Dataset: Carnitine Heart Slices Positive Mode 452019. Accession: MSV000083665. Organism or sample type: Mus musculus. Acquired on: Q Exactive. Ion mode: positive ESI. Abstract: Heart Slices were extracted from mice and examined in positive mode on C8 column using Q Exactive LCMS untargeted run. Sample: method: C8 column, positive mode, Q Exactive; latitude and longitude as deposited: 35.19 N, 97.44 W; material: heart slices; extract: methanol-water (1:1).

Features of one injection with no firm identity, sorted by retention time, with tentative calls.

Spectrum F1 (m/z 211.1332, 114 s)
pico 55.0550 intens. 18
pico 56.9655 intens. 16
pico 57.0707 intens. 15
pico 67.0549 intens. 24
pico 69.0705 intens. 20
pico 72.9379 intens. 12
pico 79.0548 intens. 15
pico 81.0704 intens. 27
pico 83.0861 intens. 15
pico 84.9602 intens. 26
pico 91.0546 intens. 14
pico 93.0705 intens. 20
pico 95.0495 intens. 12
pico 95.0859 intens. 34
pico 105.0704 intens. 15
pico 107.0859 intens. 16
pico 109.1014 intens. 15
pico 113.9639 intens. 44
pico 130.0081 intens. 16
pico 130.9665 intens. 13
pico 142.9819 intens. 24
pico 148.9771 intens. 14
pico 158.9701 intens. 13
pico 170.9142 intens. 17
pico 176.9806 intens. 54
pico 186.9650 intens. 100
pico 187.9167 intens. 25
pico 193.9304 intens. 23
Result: Best ion formula, uncertain: C12H19O3+. Much of the strong signal is not assigned to this ion.

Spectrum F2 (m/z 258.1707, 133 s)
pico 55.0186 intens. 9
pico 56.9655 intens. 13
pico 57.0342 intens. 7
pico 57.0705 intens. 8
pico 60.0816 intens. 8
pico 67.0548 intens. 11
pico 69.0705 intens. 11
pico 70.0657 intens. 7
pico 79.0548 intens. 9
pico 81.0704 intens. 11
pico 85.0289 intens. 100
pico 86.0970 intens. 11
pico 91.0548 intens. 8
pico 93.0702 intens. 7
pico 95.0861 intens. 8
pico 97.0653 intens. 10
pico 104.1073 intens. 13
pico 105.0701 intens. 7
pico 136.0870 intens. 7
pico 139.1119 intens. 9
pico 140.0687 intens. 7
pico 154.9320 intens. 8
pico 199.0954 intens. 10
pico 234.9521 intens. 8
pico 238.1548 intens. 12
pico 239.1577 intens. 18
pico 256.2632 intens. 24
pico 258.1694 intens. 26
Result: Ion C13H24NO4+, likely [M+H]+ of C13H23NO4; structure open.
Annotated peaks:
- 55.0186 = C3H3O+
- 57.0342 = C3H5O+
- 57.0705 = C4H9+
- 60.0816 = C3H10N+ (C10H14O4 lost)
- 67.0548 = C5H7+ (C8H17NO4 lost)
- 69.0705 = C5H9+ (C8H15NO4 lost)
- 70.0657 = C4H8N+ (C9H16O4 lost)
- 79.0548 = C6H7+ (C7H17NO4 lost)
- 81.0704 = C6H9+ (C7H15NO4 lost)
- 85.0289 = C4H5O2+ (C9H19NO2 lost)
- 86.0970 = C5H12N+ (C8H12O4 lost)
- 91.0548 = C7H7+ (C6H17NO4 lost)
- 93.0702 = C7H9+ (C6H15NO4 lost)
- 95.0861 = C7H11+ (C6H13NO4 lost)
- 97.0653 = C6H9O+ (C7H15NO3 lost)
- 104.1073 = C5H14NO+ (C8H10O3 lost)
- 105.0701 = C8H9+ (C5H15NO4 lost)
- 139.1119 = C9H15O+ (C4H9NO3 lost)
- 258.1694 = precursor

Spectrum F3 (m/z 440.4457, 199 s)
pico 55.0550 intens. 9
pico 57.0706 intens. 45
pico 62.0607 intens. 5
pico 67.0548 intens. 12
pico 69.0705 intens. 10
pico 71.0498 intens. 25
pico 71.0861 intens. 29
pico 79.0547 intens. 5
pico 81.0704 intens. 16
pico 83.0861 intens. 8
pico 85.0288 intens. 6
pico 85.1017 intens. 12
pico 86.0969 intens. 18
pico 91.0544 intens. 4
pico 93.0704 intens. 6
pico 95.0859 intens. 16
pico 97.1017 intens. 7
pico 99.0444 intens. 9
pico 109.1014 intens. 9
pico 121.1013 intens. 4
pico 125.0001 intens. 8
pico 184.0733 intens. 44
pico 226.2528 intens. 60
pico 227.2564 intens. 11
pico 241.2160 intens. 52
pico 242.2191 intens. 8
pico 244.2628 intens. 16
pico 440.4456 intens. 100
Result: Tentative formulas, best first: C28H58NO2+ 0.80. The first would be C28H57NO2 as [M+H]+. If C28H58NO2+: assigned ions: 241.2160 C15H29O2+, 226.2528 C15H32N+, 121.1013 C9H13+, 109.1014 C8H13+, 99.0444 C5H7O2+, 97.1017 C7H13+, 95.0859 C7H11+, 93.0704 C7H9+, 91.0544 C7H7+, 86.0969 C5H12N+, 85.1017 C6H13+, 85.0288 C4H5O2+, 83.0861 C6H11+, 81.0704 C6H9+, 79.0547 C6H7+, 71.0861 C5H11+, 71.0498 C4H7O+, 69.0705 C5H9+, 67.0548 C5H7+, 62.0607 C2H8NO+, 57.0706 C4H9+, 55.0550 C4H7+.

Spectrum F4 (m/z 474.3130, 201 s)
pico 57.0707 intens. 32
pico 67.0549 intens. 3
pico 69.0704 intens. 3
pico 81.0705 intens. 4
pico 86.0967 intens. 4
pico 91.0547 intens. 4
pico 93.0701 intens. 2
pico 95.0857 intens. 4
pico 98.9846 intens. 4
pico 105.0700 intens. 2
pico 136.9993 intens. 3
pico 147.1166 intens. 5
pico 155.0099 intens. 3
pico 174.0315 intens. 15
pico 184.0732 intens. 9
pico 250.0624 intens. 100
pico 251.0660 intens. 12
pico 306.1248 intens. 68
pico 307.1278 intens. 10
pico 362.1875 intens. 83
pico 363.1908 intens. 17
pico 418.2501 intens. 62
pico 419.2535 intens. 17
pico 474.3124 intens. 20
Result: Best ion formula, uncertain: C28H45NO3P+.

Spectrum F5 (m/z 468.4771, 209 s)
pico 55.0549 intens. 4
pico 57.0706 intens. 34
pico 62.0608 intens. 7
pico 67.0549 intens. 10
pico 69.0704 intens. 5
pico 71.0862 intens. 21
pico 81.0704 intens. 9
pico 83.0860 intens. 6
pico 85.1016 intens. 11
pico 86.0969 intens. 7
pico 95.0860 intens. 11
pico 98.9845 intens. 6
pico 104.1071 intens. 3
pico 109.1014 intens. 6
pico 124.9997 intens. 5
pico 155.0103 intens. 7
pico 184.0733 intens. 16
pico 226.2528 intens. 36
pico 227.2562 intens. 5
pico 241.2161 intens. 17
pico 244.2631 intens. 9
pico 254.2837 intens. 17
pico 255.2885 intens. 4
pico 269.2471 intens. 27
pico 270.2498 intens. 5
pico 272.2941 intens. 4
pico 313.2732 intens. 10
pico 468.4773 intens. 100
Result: By mass alone: 109.1014 C8H13+, 104.1071 C5H14NO+, 95.0860 C7H11+, 86.0969 C5H12N+, 85.1016 C6H13+, 83.0860 C6H11+, 81.0704 C6H9+, 71.0862 C5H11+, 69.0704 C5H9+, 67.0549 C5H7+, 62.0608 C2H8NO+, 57.0706 C4H9+, 55.0549 C4H7+.

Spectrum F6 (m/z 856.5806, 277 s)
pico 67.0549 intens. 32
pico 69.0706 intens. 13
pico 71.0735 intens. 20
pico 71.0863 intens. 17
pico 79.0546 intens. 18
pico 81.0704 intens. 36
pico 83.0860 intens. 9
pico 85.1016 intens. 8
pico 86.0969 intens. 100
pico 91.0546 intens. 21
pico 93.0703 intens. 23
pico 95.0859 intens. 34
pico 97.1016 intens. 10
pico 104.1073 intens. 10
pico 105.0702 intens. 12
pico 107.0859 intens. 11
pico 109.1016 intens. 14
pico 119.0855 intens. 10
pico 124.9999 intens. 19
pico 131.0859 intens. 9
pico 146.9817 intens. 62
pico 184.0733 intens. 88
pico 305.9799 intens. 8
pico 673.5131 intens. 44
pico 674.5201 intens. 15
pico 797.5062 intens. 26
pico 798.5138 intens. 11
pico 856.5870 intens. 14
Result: Ion C48H84NNaO8P+, likely [M+Na]+ of C48H84NO8P; structure open. Class: Glycerophospholipids.
Annotated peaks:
- 67.0549 = C5H7+
- 69.0706 = C5H9+
- 71.0863 = C5H11+
- 79.0546 = C6H7+
- 81.0704 = C6H9+
- 83.0860 = C6H11+
- 85.1016 = C6H13+
- 86.0969 = C5H12N+
- 91.0546 = C7H7+
- 93.0703 = C7H9+
- 95.0859 = C7H11+
- 97.1016 = C7H13+
- 104.1073 = C5H14NO+
- 105.0702 = C8H9+
- 107.0859 = C8H11+
- 109.1016 = C8H13+
- 119.0855 = C9H11+
- 131.0859 = C10H11+
- 146.9817 = C2H5NaO4P+
- 856.5870 = precursor

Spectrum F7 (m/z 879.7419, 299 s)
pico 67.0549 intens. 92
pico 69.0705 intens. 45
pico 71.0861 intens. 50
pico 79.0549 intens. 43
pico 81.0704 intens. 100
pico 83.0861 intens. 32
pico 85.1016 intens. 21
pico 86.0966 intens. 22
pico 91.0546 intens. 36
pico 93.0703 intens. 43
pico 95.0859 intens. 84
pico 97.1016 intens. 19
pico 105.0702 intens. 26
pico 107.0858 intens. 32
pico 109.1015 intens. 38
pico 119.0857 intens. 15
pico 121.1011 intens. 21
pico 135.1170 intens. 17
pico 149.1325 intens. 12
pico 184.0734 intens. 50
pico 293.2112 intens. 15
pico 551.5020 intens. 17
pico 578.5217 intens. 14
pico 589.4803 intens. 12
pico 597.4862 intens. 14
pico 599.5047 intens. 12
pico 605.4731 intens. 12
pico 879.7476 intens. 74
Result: By mass alone: 149.1325 C11H17+, 135.1170 C10H15+, 121.1011 C9H13+, 119.0857 C9H11+, 109.1015 C8H13+, 107.0858 C8H11+, 105.0702 C8H9+, 97.1016 C7H13+, 95.0859 C7H11+, 93.0703 C7H9+, 91.0546 C7H7+, 86.0966 C5H12N+, 85.1016 C6H13+, 83.0861 C6H11+, 81.0704 C6H9+, 79.0549 C6H7+, 71.0861 C5H11+, 69.0705 C5H9+, 67.0549 C5H7+. Possible markers: 91.0546 (benzyl or tropylium).

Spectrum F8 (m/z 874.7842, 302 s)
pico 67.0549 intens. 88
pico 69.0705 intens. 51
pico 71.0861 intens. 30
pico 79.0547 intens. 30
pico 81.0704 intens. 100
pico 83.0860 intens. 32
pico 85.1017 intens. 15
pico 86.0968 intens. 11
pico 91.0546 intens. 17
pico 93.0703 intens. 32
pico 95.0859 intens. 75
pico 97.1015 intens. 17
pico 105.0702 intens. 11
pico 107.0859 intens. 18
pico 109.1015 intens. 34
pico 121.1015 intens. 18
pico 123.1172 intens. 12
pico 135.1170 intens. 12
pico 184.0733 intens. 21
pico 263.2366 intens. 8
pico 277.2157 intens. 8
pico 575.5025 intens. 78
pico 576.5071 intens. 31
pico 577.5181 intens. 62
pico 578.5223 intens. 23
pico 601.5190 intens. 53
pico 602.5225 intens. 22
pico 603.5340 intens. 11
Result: Best ion formula, uncertain: C55H104NO6+.
Annotated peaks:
- 67.0549 = C5H7+
- 69.0705 = C5H9+
- 71.0861 = C5H11+
- 79.0547 = C6H7+
- 81.0704 = C6H9+
- 83.0860 = C6H11+
- 85.1017 = C6H13+
- 91.0546 = C7H7+
- 93.0703 = C7H9+
- 95.0859 = C7H11+
- 97.1015 = C7H13+
- 105.0702 = C8H9+
- 107.0859 = C8H11+
- 109.1015 = C8H13+
- 121.1015 = C9H13+
- 123.1172 = C9H15+
- 135.1170 = C10H15+
- 184.0733 = C9H12O4+•
- 263.2366 = C18H31O+
- 601.5190 = C39H69O4+
- 603.5340 = C39H71O4+

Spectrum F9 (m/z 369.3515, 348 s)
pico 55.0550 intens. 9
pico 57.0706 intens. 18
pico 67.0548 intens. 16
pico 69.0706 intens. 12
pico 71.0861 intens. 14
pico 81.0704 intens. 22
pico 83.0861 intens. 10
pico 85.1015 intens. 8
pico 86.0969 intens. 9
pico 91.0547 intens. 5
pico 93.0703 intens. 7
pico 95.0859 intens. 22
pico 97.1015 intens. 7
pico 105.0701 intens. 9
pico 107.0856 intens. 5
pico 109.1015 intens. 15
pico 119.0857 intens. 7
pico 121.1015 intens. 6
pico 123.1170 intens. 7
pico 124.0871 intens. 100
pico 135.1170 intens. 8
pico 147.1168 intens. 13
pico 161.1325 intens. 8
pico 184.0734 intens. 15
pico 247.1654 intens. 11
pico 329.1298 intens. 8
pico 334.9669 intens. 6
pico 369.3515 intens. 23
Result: Best ion formula, uncertain: C27H45+.
Annotated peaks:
- 55.0550 = C4H7+
- 57.0706 = C4H9+
- 67.0548 = C5H7+
- 69.0706 = C5H9+
- 71.0861 = C5H11+
- 81.0704 = C6H9+
- 83.0861 = C6H11+
- 85.1015 = C6H13+
- 91.0547 = C7H7+
- 93.0703 = C7H9+
- 95.0859 = C7H11+
- 97.1015 = C7H13+
- 105.0701 = C8H9+
- 107.0856 = C8H11+
- 109.1015 = C8H13+
- 119.0857 = C9H11+
- 121.1015 = C9H13+
- 123.1170 = C9H15+
- 135.1170 = C10H15+
- 147.1168 = C11H15+
- 161.1325 = C12H17+
- 369.3515 = precursor

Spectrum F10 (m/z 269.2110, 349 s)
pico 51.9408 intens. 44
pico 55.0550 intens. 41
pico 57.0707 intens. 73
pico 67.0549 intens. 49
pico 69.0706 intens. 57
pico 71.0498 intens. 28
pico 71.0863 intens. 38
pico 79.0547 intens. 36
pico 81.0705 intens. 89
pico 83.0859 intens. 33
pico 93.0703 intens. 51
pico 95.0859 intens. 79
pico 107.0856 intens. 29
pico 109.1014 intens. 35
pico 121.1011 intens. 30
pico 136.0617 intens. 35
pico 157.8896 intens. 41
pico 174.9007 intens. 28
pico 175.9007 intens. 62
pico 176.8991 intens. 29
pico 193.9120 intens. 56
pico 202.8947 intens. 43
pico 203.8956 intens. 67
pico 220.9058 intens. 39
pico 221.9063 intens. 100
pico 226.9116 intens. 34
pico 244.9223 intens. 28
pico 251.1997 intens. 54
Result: The ion is C16H29O3+.

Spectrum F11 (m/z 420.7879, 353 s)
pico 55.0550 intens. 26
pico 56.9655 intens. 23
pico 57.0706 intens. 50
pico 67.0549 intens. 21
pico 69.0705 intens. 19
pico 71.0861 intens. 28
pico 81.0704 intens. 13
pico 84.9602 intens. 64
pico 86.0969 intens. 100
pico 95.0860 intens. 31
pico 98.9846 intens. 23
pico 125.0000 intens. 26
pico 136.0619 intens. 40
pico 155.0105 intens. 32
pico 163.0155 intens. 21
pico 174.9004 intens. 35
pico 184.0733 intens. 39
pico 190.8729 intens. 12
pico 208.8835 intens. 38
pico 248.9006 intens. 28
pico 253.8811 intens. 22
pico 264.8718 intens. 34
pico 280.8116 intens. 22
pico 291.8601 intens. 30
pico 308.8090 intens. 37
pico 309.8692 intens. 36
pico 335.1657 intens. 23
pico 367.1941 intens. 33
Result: By mass alone: 95.0860 C7H11+, 86.0969 C5H12N+, 81.0704 C6H9+, 71.0861 C5H11+, 69.0705 C5H9+, 67.0549 C5H7+, 57.0706 C4H9+, 55.0550 C4H7+.

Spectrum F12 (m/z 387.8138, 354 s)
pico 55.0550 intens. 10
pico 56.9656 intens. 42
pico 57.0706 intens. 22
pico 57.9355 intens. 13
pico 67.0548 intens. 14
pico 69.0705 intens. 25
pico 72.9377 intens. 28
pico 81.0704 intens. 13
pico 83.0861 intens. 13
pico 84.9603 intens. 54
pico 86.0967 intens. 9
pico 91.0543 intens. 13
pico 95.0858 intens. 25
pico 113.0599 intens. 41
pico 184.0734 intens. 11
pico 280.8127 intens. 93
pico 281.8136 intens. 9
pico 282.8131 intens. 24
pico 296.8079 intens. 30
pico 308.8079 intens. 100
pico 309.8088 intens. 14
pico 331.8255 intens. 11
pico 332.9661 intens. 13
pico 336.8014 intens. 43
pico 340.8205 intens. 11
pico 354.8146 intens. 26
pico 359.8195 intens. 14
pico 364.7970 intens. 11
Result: Reads as inorganic or metal-containing ion.

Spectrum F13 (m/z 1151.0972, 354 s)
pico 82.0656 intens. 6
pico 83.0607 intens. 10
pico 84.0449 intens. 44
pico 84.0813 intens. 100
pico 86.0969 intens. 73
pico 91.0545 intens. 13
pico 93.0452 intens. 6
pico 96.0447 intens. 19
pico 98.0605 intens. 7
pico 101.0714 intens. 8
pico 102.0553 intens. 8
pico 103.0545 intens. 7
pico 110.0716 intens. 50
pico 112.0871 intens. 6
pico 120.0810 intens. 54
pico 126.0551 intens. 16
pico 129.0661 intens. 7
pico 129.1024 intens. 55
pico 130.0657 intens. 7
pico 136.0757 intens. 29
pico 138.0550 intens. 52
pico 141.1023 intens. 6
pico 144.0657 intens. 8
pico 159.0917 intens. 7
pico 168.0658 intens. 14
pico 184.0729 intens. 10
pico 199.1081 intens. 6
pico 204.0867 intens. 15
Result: By mass alone: 168.0658 C8H10NO3+, 159.0917 C10H11N2+, 144.0657 C6H10NO3+, 130.0657 C9H8N+, 129.1024 C6H13N2O+, 129.0661 C5H9N2O2+, 126.0551 C6H8NO2+, 120.0810 C8H10N+, 112.0871 C5H10N3+, 110.0716 C5H8N3+, 103.0545 C8H7+, 102.0553 C4H8NO2+, 101.0714 C4H9N2O+, 98.0605 C5H8NO+, 96.0447 C5H6NO+, 93.0452 C5H5N2+, 91.0545 C7H7+, 86.0969 C5H12N+, 84.0813 C5H10N+, 84.0449 C4H6NO+, 83.0607 C4H7N2+, 82.0656 C5H8N+. Possible markers: 120.0810 (phenylalanine immonium), 110.0716 (histidine immonium), 84.0813 (lysine or pipecolate immonium).

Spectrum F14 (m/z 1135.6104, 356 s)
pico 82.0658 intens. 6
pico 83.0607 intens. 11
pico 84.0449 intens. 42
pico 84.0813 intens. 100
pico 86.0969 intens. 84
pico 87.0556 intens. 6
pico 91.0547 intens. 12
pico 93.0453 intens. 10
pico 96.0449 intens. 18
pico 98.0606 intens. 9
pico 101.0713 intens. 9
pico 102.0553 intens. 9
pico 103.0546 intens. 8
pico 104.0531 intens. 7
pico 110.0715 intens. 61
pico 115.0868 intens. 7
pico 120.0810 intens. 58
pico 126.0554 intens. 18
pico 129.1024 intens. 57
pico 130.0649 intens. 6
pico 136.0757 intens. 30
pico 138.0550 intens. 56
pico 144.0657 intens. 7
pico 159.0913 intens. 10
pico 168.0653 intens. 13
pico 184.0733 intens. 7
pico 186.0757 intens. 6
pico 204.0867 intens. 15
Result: By mass alone: 144.0657 C6H10NO3+, 130.0649 C9H8N+, 129.1024 C6H13N2O+, 126.0554 C6H8NO2+, 120.0810 C8H10N+, 115.0868 C5H11N2O+, 110.0715 C5H8N3+, 103.0546 C8H7+, 102.0553 C4H8NO2+, 101.0713 C4H9N2O+, 98.0606 C5H8NO+, 96.0449 C5H6NO+, 93.0453 C5H5N2+, 91.0547 C7H7+, 87.0556 C3H7N2O+, 86.0969 C5H12N+, 84.0813 C5H10N+, 84.0449 C4H6NO+, 83.0607 C4H7N2+, 82.0658 C5H8N+. Possible markers: 120.0810 (phenylalanine immonium), 110.0715 (histidine immonium), 84.0813 (lysine or pipecolate immonium).

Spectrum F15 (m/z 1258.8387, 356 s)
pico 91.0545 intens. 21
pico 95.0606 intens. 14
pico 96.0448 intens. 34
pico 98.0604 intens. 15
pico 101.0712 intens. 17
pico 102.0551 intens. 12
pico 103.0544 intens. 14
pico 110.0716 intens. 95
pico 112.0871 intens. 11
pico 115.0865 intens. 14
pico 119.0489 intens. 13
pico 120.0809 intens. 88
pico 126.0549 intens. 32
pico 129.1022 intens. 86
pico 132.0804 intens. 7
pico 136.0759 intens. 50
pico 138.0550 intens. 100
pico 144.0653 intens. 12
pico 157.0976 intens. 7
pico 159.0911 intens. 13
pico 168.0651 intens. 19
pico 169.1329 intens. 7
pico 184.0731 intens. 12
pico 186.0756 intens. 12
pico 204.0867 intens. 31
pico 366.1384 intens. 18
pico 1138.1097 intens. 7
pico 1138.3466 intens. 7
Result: By mass alone: 157.0976 C7H13N2O2+, 144.0653 C6H10NO3+, 136.0759 C8H10NO+, 120.0809 C8H10N+, 115.0865 C5H11N2O+, 112.0871 C5H10N3+, 110.0716 C5H8N3+, 103.0544 C8H7+, 102.0551 C4H8NO2+, 101.0712 C4H9N2O+, 98.0604 C5H8NO+, 96.0448 C5H6NO+, 95.0606 C5H7N2+, 91.0545 C7H7+. Possible markers: 136.0759 (tyrosine immonium), 120.0809 (phenylalanine immonium), 110.0716 (histidine immonium).
